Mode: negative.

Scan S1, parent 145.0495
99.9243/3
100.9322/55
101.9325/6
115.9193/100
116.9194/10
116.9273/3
Likely inorganic or metal-containing ion. Estimated probability 0.80. The spectrum may be mixed. tR 22.9 min. Energy setting: 21.5.

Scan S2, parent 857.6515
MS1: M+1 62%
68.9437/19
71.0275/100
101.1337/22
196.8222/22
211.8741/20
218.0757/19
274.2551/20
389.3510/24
Tentative composition C52H89O9-. This scan alone may not settle the call. Much of the strong signal is not assigned to this ion. tR 23.0 min. Energy setting: 21.5.

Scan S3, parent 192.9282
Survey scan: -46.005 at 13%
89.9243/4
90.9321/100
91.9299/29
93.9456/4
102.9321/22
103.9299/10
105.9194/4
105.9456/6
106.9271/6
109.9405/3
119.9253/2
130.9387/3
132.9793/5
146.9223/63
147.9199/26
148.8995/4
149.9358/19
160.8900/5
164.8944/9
Likely inorganic or metal-containing ion. Estimated probability 0.80. tR 22.9 min. Energy setting: 21.5.

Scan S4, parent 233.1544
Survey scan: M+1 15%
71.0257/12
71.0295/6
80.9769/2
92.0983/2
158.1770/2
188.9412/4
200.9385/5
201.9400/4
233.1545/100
Likely inorganic or metal-containing ion. This scan alone may not settle the call. Estimated probability 0.78. tR 23.0 min. Energy setting: 21.5.

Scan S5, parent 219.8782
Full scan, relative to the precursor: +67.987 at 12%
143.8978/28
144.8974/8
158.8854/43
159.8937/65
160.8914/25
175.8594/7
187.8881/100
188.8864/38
Likely inorganic or metal-containing ion. Estimated probability 0.80. tR 23.0 min. Energy setting: 21.5.

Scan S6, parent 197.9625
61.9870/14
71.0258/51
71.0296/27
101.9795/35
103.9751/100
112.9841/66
Likely inorganic or metal-containing ion. Estimated probability 0.80. tR 23.0 min. Energy setting: 21.5.

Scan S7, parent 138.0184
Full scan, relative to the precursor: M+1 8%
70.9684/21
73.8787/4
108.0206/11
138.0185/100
Likely inorganic or metal-containing ion. This scan alone may not settle the call. Estimated probability 0.78. tR 23.0 min. Energy setting: 21.5.

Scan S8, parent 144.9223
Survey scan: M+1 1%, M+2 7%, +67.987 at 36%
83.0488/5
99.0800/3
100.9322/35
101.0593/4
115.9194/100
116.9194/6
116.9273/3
Likely inorganic or metal-containing ion. Estimated probability 0.80. tR 23.0 min. Energy setting: 21.5.

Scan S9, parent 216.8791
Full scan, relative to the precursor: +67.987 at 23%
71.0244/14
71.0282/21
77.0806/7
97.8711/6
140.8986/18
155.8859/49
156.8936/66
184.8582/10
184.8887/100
Likely inorganic or metal-containing ion. Estimated probability 0.80. tR 23.0 min. Energy setting: 21.5.

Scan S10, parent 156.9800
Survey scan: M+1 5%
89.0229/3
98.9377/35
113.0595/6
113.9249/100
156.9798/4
Likely inorganic or metal-containing ion. Estimated probability 0.80. tR 23.0 min. Energy setting: 21.5.

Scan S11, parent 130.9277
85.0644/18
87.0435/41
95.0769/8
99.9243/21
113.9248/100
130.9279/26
Likely inorganic or metal-containing ion. Estimated probability 0.80. tR 23.0 min. Energy setting: 21.5.

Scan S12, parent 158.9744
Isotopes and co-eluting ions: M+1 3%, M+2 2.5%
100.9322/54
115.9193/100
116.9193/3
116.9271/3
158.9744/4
Likely inorganic or metal-containing ion. Estimated probability 0.80. tR 23.0 min. Energy setting: 21.5.

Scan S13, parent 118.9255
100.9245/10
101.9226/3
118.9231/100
Likely inorganic or metal-containing ion. This scan alone may not settle the call. Estimated probability 0.78. The spectrum may be mixed. tR 23.0 min. Energy setting: 21.5.

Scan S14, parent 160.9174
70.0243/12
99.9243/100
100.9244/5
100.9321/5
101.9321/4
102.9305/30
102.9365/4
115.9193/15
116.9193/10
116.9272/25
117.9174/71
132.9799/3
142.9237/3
Likely inorganic or metal-containing ion. Estimated probability 0.80. The spectrum may be mixed. tR 23.0 min. Energy setting: 21.5.

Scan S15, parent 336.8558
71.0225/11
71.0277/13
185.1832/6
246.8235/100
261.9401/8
Likely inorganic or metal-containing ion. This scan alone may not settle the call. Estimated probability 0.78. tR 23.0 min. Energy setting: 21.5.

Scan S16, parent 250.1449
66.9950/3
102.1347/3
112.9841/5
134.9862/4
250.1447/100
Likely inorganic or metal-containing ion. This scan alone may not settle the call. Estimated probability 0.78. tR 23.0 min. Energy setting: 21.5.

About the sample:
Organism or sample type: Solanum lycopersicum
MS platform: Thermo Q Exactive Plus Orbitrap
Extract: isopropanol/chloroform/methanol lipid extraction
Strain: Moneymaker
Treatment: control (no waterlogging)
Method: C30 reversed phase, negative mode
Material: roots
Sample: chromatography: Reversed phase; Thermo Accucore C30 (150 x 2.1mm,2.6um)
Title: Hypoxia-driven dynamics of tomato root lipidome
